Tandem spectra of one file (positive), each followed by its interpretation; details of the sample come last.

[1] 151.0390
Very strong | 108.0204 / 151.0393 [precursor]
Strong | 123.0442 [C7H7O2+ (CO lost)]
Medium | 104.0465 / 105.0436 / 107.0123 / 107.0589 / 108.0468 / 109.0242 / 110.0624 / 120.0457 / 121.0748 / 124.0506 / 135.0507 / 137.0165 / 137.0205
Weak | 121.0458 / 141.0573
-> Best ion formula, uncertain: C8H7O3+. RT 127 s. CE 15.
Candidates for C8H6O3 [M+H]+, with the chance of each: Cc1cc(O)c2c(c1C=O)O2 (0.07) | 2-acetyl-4-methyl-3-oxabicyclo[3.1.0]hexa-1,4-dien-6-one, CC(=O)c1oc(C)c2c(=O)c12 (0.05) | 3-acetylcyclohexa-3,5-diene-1,2-dione, CC(=O)C1=CC=CC(=O)C1=O (0.05) | none of these (0.83)

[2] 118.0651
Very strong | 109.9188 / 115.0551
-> Best ion formula, uncertain: C8H8N+. May be an in-source fragment. RT 125 s. CE 15.

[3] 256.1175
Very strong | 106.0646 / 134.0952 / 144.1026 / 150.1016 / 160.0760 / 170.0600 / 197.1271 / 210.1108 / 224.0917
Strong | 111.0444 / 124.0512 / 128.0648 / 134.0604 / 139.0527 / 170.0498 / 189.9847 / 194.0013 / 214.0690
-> Best ion formula, uncertain: C12H18NO5+. RT 108 s. CE 15.

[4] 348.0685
Very strong | 172.0365 [C8H7NNaO2+]
Strong | 132.0445 [C8H6NO+] / 176.0706 [C10H10NO2+] / 348.0683 [precursor]
Medium | 104.0467 [C5H7NNa+] / 133.0499 / 160.0753 [C10H10NO+] / 172.0970 / 173.0376 / 176.0756 / 252.1926 / 257.1479
Weak | 104.0506 [C7H6N+] / 138.0490 / 146.0613 [C9H8NO+] / 153.0547 / 200.0667 [C10H11NNaO2+] / 332.2246
-> Ion C14H15NNaO8+, likely [M+Na]+ of C14H15NO8; structure open. Class: Organooxygen compounds. A better scan would help confirm this. RT 121 s. CE 15.

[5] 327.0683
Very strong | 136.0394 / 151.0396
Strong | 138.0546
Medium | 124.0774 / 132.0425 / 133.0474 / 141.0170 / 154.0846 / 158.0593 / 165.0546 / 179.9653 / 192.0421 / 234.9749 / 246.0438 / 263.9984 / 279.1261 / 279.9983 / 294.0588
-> No confident formula. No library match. RT 117 s. CE 15.

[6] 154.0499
Very strong | 154.0503 [precursor]
Strong | 108.0443 [C6H6NO+ (CH2O2 lost)]
Medium | 110.0355 / 110.0597 [C6H8NO+ (CO2 lost)] / 136.0138 / 142.8690
Weak | 111.0323 / 111.0740 / 111.8998 / 120.9244 / 123.8583 / 126.0522 / 135.1401 / 136.0404 [C7H6NO2+ (H2O lost)] / 136.0763 / 138.8422 / 139.0258 / 152.1961
-> Best ion formula, uncertain: C7H8NO3+. RT 103 s. CE 15.

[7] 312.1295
Very strong | 180.0877 [C7H10N5O+]
Medium | 110.0350 [C4H4N3O+] / 135.0294 / 137.0825 [C6H9N4+] / 181.0912 / 249.0857
Weak | 108.0457 [C6H6NO+] / 110.0587 / 122.0237 / 144.0812 / 149.1060 / 162.0805 / 164.0686 / 189.0794 / 196.1093 [C9H14N3O2+] / 209.9471 / 215.0736 / 251.0896
-> [M+H]+ of C12H17N5O5; probably N2,N2-Dimethylguanosine, CN(C)c1nc2c(ncn2C2OC(CO)C(O)C2O)c(=O)[nH]1 or a near isomer. Class: Purine nucleosides. RT 110 s. CE 15.
Candidates for C12H17N5O5 [M+H]+, with the chance of each: N2,N2-Dimethylguanosine, CN(C)c1nc2c(ncn2C2OC(CO)C(O)C2O)c(=O)[nH]1 (0.45) | CN(C)c1nc(=O)[nH]c2c1ncn2C1OC(CO)C(O)C1O (0.04) | none of these (0.51)

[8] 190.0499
Very strong | 116.0497 [C8H6N+ (C2H2O3 lost)] / 144.0441 [C9H6NO+ (CH2O2 lost)]
Strong | 162.0545 [C9H8NO2+ (CO lost)]
Medium | 103.0559 / 117.0544 / 145.0474
Weak | 101.0433 / 105.0655 / 107.0368 / 107.0612 / 108.0699 / 125.0614 / 153.0548 / 163.0626 / 164.0707 / 173.0649 / 177.0550 / 187.2093
-> Composition C10H8NO3+; not identified further. A better scan would help confirm this. RT 128 s. CE 15.
Candidates for C10H7NO3 [M+H]+, with the chance of each: 3-Indoleglyoxylic acid, O=C(O)C(=O)c1c[nH]c2ccccc12 (0.08) | Kynurenic acid, O=C(O)c1cc(=O)c2ccccc2[nH]1 (0.05) | 8-hydroxy-2-quinolinecarboxylic acid, O=C(O)c1ccc2cccc(O)c2n1 (0.03) | none of these (0.84)

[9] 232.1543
Very strong | 144.1011 [C7H14NO2+ (C4H8O2 lost)] / 232.1551 [precursor]
Strong | 173.0791
Medium | 119.0629 / 129.0690 [C10H9+] / 132.0478 / 133.0498 [C5H9O4+ (C6H13N lost)] / 133.0769 / 144.0799 [C10H10N+ (CH12O4 lost)] / 160.0750 / 162.0891 / 171.0944 / 172.0762 / 173.0833 / 176.0710 / 177.0554 / 188.0714 / 217.1486
-> Best ion formula, uncertain: C11H22NO4+. RT 119 s. CE 15.

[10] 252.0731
Very strong | 137.0458 [C5H5N4O+] / 162.0770 [C7H8N5+ (C2H2O4 lost)]
Strong | 119.0368 / 121.0507 / 136.0627 [C5H6N5+] / 192.0497
Medium | 132.9017 / 135.0673 [C6H7N4+] / 142.0294 / 148.0592 / 148.0641 / 149.9076 / 152.0749 / 161.0724 / 163.0745 / 165.0974 / 179.0297 / 187.9190
-> Best ion formula, uncertain: C9H10N5O4+. RT 93 s. CE 15.
Candidates for C9H9N5O4 [M+H]+, with the chance of each: 2-(9H-purin-6-ylamino)butanedioic acid, O=C(O)CC(Nc1ncnc2[nH]cnc12)C(=O)O (0.38) | none of these (0.62)

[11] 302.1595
Very strong | 113.0602 [C6H9O2+] / 129.0544 [C6H9O3+] / 302.1599 [precursor]
Strong | 123.0437 [C7H7O2+] / 144.1025 [C7H14NO2+] / 197.0800 [C10H13O4+]
Medium | 101.0586 [C5H9O2+] / 110.0731 / 125.0706 / 130.0652 [C9H8N+] / 141.0200 / 141.0534 [C7H9O3+] / 148.0040 / 172.0753 [C11H10NO+] / 199.0775 / 225.0749 [C11H13O5+ (C3H11NO lost)] / 243.0868 [C11H15O6+ (C3H9N lost)] / 264.9892
-> Best ion formula, uncertain: C14H24NO6+. RT 116 s. CE 15.

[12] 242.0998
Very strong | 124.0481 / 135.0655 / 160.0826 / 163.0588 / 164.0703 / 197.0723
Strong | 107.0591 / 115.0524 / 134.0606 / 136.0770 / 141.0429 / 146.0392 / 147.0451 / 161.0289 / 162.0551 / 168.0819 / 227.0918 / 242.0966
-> Composition C9H17NNaO5+; not identified further. Another ion of the same compound would help confirm this. RT 116 s. CE 15.

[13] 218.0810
Very strong | 118.9224 / 130.0652 [C9H8N+ (C3H4O3 lost)]
Strong | 104.0528 / 118.9181 / 129.0710 [C10H9+ (C2H3NO3 lost)] / 131.0721 / 132.0432 [C8H6NO+ (C4H6O2 lost)] / 136.9285 / 144.0795 [C10H10N+ (C2H2O3 lost)] / 146.0610 [C9H8NO+ (C3H4O2 lost)] / 158.0596 [C10H8NO+ (C2H4O2 lost)] / 174.0899 / 218.0828 [precursor]
Medium | 104.0470 / 121.0881 / 132.0475 / 156.0571 / 187.1142
-> Best ion formula, uncertain: C12H12NO3+. RT 90 s. CE 15.

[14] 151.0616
Very strong | 110.0346 [C4H4N3O+ (C2H3N lost)] / 151.0620 [precursor]
Medium | 135.0287
Weak | 102.9946 / 105.0456 / 111.0312 / 111.0384 / 111.8597 / 120.0160 / 122.0598 / 122.0702 / 123.0671 / 124.0509 [C5H6N3O+ (HCN lost)] / 129.1113 / 133.0257 / 134.0317 / 136.0158 / 137.9411
-> Composition C6H7N4O+; not identified further. Class: Imidazopyrimidines. A better scan would help confirm this. RT 107 s. CE 15.

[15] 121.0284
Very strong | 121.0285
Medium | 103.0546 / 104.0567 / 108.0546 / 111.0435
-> Best ion formula, uncertain: C7H5O2+. May be an in-source fragment. RT 118 s. CE 15.

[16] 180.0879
Very strong | 110.0348 [C4H4N3O+ (C3H6N2 lost)] / 135.0289 [C5H3N4O+ (C2H7N lost)] / 180.0865 [precursor]
Strong | 108.0442 / 133.0503 [C6H5N4+ (CH5NO lost)] / 136.0767 / 180.0907
Medium | 122.0562 / 124.0360 / 134.0610 / 136.0356 / 137.0818 / 148.0384 / 155.0556 / 162.0919 / 164.0589 / 165.0660 / 173.0485
-> Best ion formula, uncertain: C7H10N5O+. RT 103 s. CE 15.
Candidates for C7H9N5O [M+H]+, with the chance of each: CN(C)c1nc2nc[nH]c2c(=O)[nH]1 (0.20) | 2-amino-9-ethyl-1H-purin-6-one, CCn1cnc2c(=O)[nH]c(N)nc21 (0.06) | mucronatine, COc1nc(N)c2ncnc-2n1C (0.05) | none of these (0.69)

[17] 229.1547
Very strong | 142.0866 [C7H12NO2+ (C4H9NO lost)] / 229.1547 [precursor]
Medium | 121.0654 [C8H9O+] / 143.0894
Weak | 103.0541 [C8H7+] / 104.0571 / 108.9070 / 114.0538 [C5H8NO2+] / 114.0905 [C6H12NO+] / 114.1543 / 122.0686 / 124.0759 / 126.0911 [C7H12NO+] / 130.0638 / 143.0836 / 170.0801 / 188.9697 / 202.9292
-> [M]+ of C11H21N2O3; best candidate, uncertain: Tmap, CC(C(=O)N1CCCC1C(=O)[O-])[N+](C)(C)C. RT 94 s. CE 15.
Candidates, with the chance of each: Tmap, CC(C(=O)N1CCCC1C(=O)[O-])[N+](C)(C)C as [M]+ (0.64) | C[N+](C)(C)CCC(=O)N1CCCC1C(=O)O as [M]+ (in silico) (0.03) | none of these (0.33)

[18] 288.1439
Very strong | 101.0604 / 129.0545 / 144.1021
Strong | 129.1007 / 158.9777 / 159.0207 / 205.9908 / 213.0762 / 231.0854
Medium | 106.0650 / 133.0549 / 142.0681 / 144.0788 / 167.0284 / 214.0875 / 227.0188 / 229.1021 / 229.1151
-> Small ions: 106.0650 C7H8N+. Formula candidates: C13H22NO6+ (56% of fragment height). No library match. RT 109 s. CE 15.

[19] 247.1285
Very strong | 137.0462
Strong | 119.0353 [C4H7O4+] / 184.0959 [C9H14NO3+ (CH5NO2 lost)]
Medium | 106.0628 / 109.0502 [C3H9O4+] / 117.0581 / 130.0666 [C9H8N+] / 132.0746 / 136.0586 / 136.0632 / 143.0764 / 144.0295 [C5H6NO4+] / 152.0479 / 158.0621 / 160.0883 / 181.0989 [C9H13N2O2+ (CH6O3 lost)] / 188.0922 [C8H14NO4+ (C2H5NO lost)] / 205.0354
-> Best ion formula, uncertain: C10H19N2O5+. A better scan would help confirm this. RT 112 s. CE 15.

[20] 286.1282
Very strong | 125.0235 [C6H5O3+] / 136.0124 / 214.0829 / 229.1089 [C11H17O5+ (C2H3NO lost)]
Strong | 110.0725 / 112.9895 / 123.9463 / 129.1012 / 131.0729 / 132.0778 / 153.0384 [C4H9O6+] / 162.0914 [C10H12NO+] / 163.9994 / 169.0177 / 209.0467
Medium | 114.0649 / 185.0344 / 186.0900 [C12H12NO+]
-> Ion C13H20NO6+, likely [M+H]+ of C13H19NO6; structure open. A better scan would help confirm this. RT 104 s. CE 15.
Candidates for C13H19NO6 [M+H]+, with the chance of each: 5-hydroxymethyl-2-furoylcarnitine, C[N+](C)(C)CC(CC(=O)[O-])OC(=O)c1ccc(CO)o1 (0.37) | none of these (0.63)

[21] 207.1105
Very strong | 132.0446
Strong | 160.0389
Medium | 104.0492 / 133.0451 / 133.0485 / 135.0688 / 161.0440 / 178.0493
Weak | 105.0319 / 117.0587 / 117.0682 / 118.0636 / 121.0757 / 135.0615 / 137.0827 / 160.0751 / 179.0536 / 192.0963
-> Composition C9H16N2NaO2+; not identified further. Another ion of the same compound would help confirm this. Some main peaks are unassigned, so the spectrum may be mixed. RT 120 s. CE 15.

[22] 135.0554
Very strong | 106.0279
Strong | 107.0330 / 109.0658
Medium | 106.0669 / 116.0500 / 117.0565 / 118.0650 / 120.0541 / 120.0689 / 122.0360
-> Best ion formula, uncertain: C7H7N2O+. RT 129 s. CE 15.

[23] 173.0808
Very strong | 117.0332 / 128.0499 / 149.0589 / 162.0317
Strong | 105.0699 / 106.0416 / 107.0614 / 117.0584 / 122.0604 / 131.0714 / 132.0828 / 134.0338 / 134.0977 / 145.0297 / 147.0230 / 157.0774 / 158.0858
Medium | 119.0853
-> Neutral losses: C2H2O to 131.0714. Small ions: 134.0977 C9H12N+, 128.0499 C9H6N+, 105.0699 C8H9+. No confident formula. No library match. RT 122 s. CE 15.

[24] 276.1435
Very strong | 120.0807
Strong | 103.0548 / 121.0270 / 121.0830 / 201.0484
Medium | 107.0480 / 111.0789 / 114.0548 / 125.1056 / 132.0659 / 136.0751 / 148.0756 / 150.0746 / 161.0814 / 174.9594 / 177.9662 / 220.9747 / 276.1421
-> Small ions: 132.0659 C5H10NO3+, 120.0807 C8H10N+, 103.0548 C8H7+. No confident formula. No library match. RT 113 s. CE 15.

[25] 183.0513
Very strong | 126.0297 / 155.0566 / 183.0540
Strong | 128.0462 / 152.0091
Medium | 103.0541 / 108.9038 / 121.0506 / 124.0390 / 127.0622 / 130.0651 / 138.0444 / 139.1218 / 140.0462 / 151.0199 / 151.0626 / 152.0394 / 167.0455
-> Neutral losses: CO to 155.0566, CH5N to 152.0091. Formula candidates: C6H7N4O3+ (63% of fragment height). If right, neutral C6H6N4O3, [M+H]+. Under C6H7N4O3+: peaks explained: 155.0566 C5H7N4O2+, 140.0462 C5H6N3O2+, 128.0462 C4H6N3O2+, 127.0622 C4H7N4O+, 126.0297 C4H4N3O2+, 121.0506 C5H5N4+. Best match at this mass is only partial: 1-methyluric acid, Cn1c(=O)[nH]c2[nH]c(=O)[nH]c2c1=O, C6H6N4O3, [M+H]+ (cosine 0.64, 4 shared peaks). RT 100 s. CE 15.

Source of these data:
MS platform: Waters SYNAPT G2-S
